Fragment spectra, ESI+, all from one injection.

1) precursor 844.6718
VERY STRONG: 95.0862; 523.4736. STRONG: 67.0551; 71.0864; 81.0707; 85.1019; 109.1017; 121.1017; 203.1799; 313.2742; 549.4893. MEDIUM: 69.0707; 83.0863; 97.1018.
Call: By mass alone: 121.1017 C9H13+, 109.1017 C8H13+, 97.1018 C7H13+, 95.0862 C7H11+, 85.1019 C6H13+, 83.0863 C6H11+, 81.0707 C6H9+. No formula scored well. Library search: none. The spectrum may be mixed. Observed at 19.3 min. Energy setting: 27.5.

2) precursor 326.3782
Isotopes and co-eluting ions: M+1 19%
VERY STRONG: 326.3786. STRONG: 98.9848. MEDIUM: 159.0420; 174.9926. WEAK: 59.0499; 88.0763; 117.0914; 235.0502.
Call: Tentative composition C22H48N+. Observed at 20.1 min. Energy setting: 27.5.

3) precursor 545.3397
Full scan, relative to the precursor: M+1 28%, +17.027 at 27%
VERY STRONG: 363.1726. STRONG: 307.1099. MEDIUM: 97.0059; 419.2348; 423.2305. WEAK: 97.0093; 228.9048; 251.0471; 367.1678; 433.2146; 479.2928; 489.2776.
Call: Formula candidates: C32H50O5P+ 0.57. Assuming C32H50O5P+: fragments: 489.2776 C28H42O5P+, 479.2928 C27H44O5P+, 433.2146 C24H34O5P+, 423.2305 C23H36O5P+, 419.2348 C24H36O4P+, 367.1678 C19H28O5P+, 363.1726 C20H28O4P+, 307.1099 C16H20O4P+, 251.0471 C12H12O4P+, 97.0059 CH6O3P+. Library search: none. Observed at 20.5 min. Energy setting: 27.5.

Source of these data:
Species: Homo sapiens
Acquired on: Thermo Q Exactive Orbitrap
Study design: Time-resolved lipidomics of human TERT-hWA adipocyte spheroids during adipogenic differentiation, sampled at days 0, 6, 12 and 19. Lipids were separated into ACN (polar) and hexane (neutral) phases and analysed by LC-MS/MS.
Strain: TERT-hWA
Time: day 19
Material: Adipocyte spheroids
Extract: hexane phase
Treatment: adipogenic differentiation cocktail
Method: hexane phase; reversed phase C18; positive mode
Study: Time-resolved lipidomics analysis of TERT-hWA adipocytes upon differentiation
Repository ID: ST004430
